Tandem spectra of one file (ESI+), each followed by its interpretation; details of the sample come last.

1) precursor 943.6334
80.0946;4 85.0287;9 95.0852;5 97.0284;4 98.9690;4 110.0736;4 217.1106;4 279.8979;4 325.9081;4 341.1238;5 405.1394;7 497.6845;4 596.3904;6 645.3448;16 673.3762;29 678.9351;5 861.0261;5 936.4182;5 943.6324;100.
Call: By mass alone: 97.0284 C5H5O2+, 95.0852 C7H11+, 85.0287 C4H5O2+. Retention 325 s.

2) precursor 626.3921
86.0967;28[C5H12N+] 110.1372;3 120.0809;5[C8H10N+] 141.1024;6[C7H13N2O+] 155.1183;7[C8H15N2O+] 156.0764;3 175.8958;3 183.1127;6[C9H15N2O2+] 183.1492;100[C10H19N2O+] 189.1235;11[C8H17N2O3+] 199.1796;6 200.1391;36[C9H18N3O2+] 211.1442;85[C11H19N2O2+] 228.1351;15[C10H18N3O3+] 324.2285;20[C17H30N3O3+] 325.1873;6[C15H25N4O4+] 399.2605;67[C19H35N4O5+] 415.3718;5 551.3569;5 559.8113;4.
Call: Ion formula probably C34H52N5O6+. Estimated probability 0.61. Retention 169 s.

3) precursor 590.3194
76.9177;5 84.0809;7[C5H10N+] 86.0967;33[C5H12N+] 120.0810;12[C8H10N+] 169.1339;8[C9H17N2O+] 187.1086;7[C8H15N2O3+] 229.1212;7 247.0747;9[C17H11O2+] 263.1392;100[C14H19N2O3+] 360.1576;7 446.4468;7.
Call: Ion formula probably C29H44N5O8+. Another ion of the same compound would help confirm this. Estimated probability 0.58. Retention 181 s.

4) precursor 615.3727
86.0966;14[C5H12N+] 102.0551;5[C4H8NO2+] 118.0863;4 129.1023;7[C6H13N2O+] 143.1177;10[C7H15N2O+] 171.1129;23[C8H15N2O2+] 171.1493;11[C9H19N2O+] 189.1245;9[C8H17N2O3+] 199.1445;10[C10H19N2O2+] 201.1232;40[C9H17N2O3+] 213.1608;3 229.1185;100[C10H17N2O4+] 240.0985;2 270.1818;9[C13H24N3O3+] 282.1815;3 284.1975;3 288.1933;3 300.1559;4 310.1759;5[C15H24N3O4+] 328.1872;50[C15H26N3O5+] 381.2107;3 399.2203;14[C13H31N6O8+] 399.2676;4 427.2573;13 444.1228;3 470.2989;3 498.2926;8[C23H40N5O7+] 615.3754;11[precursor].
Call: Ion formula probably C28H51N6O9+. Estimated probability 0.83. Retention 147 s.

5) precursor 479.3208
81.0701;20[C6H9+] 83.0858;11[C6H11+] 85.1013;8[C6H13+] 95.0856;17[C7H11+] 97.1012;10[C7H13+] 109.1012;13[C8H13+] 111.1170;11[C8H15+] 123.1173;7[C9H15+] 125.1326;9[C9H17+] 144.1862;4 151.1467;4 207.2100;4[C15H27+] 225.2219;7[C15H29O+] 243.2306;5 299.2584;100[C18H35O3+] 400.7592;5.
Call: Tentatively the lipid MGMG 15:0 (C24H46O9, [M+H]+). Estimated probability 0.69. Retention 296 s.

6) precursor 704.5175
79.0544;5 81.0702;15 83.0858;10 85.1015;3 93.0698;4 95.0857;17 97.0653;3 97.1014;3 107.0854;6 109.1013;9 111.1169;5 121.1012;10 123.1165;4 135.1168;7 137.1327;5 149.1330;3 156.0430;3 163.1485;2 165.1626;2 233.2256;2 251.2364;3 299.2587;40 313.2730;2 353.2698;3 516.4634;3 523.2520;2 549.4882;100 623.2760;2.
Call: By mass alone: 135.1168 C10H15+, 121.1012 C9H13+, 109.1013 C8H13+, 107.0854 C8H11+, 95.0857 C7H11+, 83.0858 C6H11+, 81.0702 C6H9+. Retention 342 s.

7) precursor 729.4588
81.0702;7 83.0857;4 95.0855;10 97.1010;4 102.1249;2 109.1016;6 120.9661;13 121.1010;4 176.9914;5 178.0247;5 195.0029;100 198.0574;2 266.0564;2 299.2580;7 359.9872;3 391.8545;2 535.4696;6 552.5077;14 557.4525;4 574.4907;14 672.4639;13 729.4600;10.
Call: By mass alone: 109.1016 C8H13+, 95.0855 C7H11+, 81.0702 C6H9+. Retention 363 s.

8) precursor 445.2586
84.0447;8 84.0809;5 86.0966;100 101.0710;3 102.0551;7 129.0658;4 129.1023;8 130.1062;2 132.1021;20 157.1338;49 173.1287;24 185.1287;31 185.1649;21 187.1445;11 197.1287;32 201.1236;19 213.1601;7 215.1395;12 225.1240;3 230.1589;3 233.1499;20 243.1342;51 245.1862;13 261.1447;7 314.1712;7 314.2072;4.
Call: By mass alone: 173.1287 C8H17N2O2+, 157.1338 C8H17N2O+, 132.1021 C6H14NO2+, 129.1023 C6H13N2O+, 102.0551 C4H8NO2+, 86.0966 C5H12N+, 84.0809 C5H10N+, 84.0447 C4H6NO+. Commonly read as 86.0966 (leucine or isoleucine immonium), though other structures fit. Retention 154 s.

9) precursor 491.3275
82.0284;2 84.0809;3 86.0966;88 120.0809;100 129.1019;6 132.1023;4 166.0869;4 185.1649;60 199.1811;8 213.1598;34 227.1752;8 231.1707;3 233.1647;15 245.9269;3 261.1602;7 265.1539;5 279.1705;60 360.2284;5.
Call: Tentative formulas, best first: C31H43N2O3+ 0.54. If right, neutral C31H42N2O3, [M+H]+. Assuming C31H43N2O3+: fragments: 279.1705 C15H23N2O3+, 265.1539 C14H21N2O3+, 261.1602 C15H21N2O2+, 233.1647 C14H21N2O+, 227.1752 C12H23N2O2+, 213.1598 C11H21N2O2+, 199.1811 C11H23N2O+, 185.1649 C10H21N2O+, 132.1023 C6H14NO2+, 129.1019 C6H13N2O+, 120.0809 C8H10N+, 86.0966 C5H12N+. Retention 193 s.

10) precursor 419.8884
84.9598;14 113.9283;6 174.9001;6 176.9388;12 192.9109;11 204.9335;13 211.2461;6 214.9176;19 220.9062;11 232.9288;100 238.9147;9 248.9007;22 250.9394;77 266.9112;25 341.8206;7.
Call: Likely inorganic or metal-containing ion. Estimated probability 0.80. Retention 473 s.

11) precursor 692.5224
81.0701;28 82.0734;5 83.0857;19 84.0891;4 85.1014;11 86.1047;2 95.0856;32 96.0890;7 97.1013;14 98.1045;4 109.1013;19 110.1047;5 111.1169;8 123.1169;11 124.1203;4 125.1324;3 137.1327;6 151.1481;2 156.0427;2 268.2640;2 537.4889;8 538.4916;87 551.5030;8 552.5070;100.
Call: The ion is C37H75NO8P+. Retention 327 s.

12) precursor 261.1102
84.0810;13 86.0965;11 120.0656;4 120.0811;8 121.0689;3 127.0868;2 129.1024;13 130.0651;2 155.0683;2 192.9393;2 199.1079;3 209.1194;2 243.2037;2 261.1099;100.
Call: By mass alone: 130.0651 C9H8N+, 129.1024 C6H13N2O+, 127.0868 C6H11N2O+, 120.0811 C8H10N+, 120.0656 C4H10NO3+, 86.0965 C5H12N+, 84.0810 C5H10N+. Commonly read as 120.0811 (phenylalanine immonium), 86.0965 (leucine or isoleucine immonium), 84.0810 (lysine or pipecolate immonium), though other structures fit. Retention 224 s.

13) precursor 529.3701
84.0810;12[C5H10N+] 86.0966;100[C5H12N+] 129.1023;68[C6H13N2O+] 132.1019;12[C6H14NO2+] 141.1022;3 143.1178;7[C7H15N2O+] 169.0972;5[C8H13N2O2+] 171.1127;3 172.0716;6[C6H10N3O3+] 185.1650;19[C10H21N2O+] 186.1238;58[C8H16N3O2+] 189.1234;20[C8H17N2O3+] 199.1805;35[C11H23N2O+] 204.1345;5[C8H18N3O3+] 213.1602;5[C11H21N2O2+] 215.1394;6[C10H19N2O3+] 227.1758;11[C12H23N2O2+] 228.1343;3 246.1455;4 257.1607;6[C11H21N4O3+] 260.1967;6[C12H26N3O3+] 284.1972;4[C14H26N3O3+] 285.1577;14 303.1665;14[C12H23N4O5+] 317.2187;17[C14H29N4O4+] 398.2836;4 416.2973;4 529.3770;33[precursor].
Call: Ion C25H49N6O6+, likely [M+H]+ of C25H48N6O6; structure open. Estimated probability 0.72. Retention 148 s.

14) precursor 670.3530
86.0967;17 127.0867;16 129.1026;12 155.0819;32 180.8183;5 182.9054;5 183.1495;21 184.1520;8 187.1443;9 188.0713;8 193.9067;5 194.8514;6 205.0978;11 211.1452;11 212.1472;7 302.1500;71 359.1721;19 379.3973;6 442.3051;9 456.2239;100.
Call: By mass alone: 155.0819 C7H11N2O2+, 129.1026 C6H13N2O+, 127.0867 C6H11N2O+, 86.0967 C5H12N+. Commonly read as 86.0967 (leucine or isoleucine immonium), though other structures fit. Retention 177 s.

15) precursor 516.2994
86.0966;100[C5H12N+] 129.1021;6[C6H13N2O+] 132.1019;12[C6H14NO2+] 136.0757;8[C8H10NO+] 143.1180;4 157.1336;15[C8H17N2O+] 171.1127;6[C8H15N2O2+] 173.0562;3 185.1285;26[C9H17N2O2+] 185.1650;27[C10H21N2O+] 187.0720;7[C7H11N2O4+] 187.1073;7[C8H15N2O3+] 199.1803;8[C11H23N2O+] 201.1237;21[C9H17N2O3+] 213.1598;11[C11H21N2O2+] 219.1342;3 227.1757;3 229.1188;16[C10H17N2O4+] 231.1712;4[C11H23N2O3+] 240.1345;5[C11H18N3O3+] 253.1658;3 253.1907;4[C14H25N2O2+] 286.1401;16[C12H20N3O5+] 298.2122;13[C15H28N3O3+] 328.1863;4[C15H26N3O5+] 357.2150;4 385.2079;7[C17H29N4O6+] 403.2324;4.
Call: Ion C23H42N5O8+, likely [M+H]+ of C23H41N5O8; structure open. Estimated probability 0.71. Retention 147 s.

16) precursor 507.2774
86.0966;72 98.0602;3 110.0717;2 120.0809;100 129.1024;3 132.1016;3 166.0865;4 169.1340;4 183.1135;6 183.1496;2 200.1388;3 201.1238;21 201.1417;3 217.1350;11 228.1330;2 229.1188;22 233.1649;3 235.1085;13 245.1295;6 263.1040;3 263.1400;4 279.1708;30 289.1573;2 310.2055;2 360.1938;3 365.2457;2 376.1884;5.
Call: By mass alone: 120.0809 C8H10N+, 86.0966 C5H12N+. Commonly read as 120.0809 (phenylalanine immonium), 86.0966 (leucine or isoleucine immonium), though other structures fit. Retention 184 s.

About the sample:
Organism: Bacillus subtilis
Mass spectrometer: Q Exactive
Title: Bacillus-Fungus interaction IV
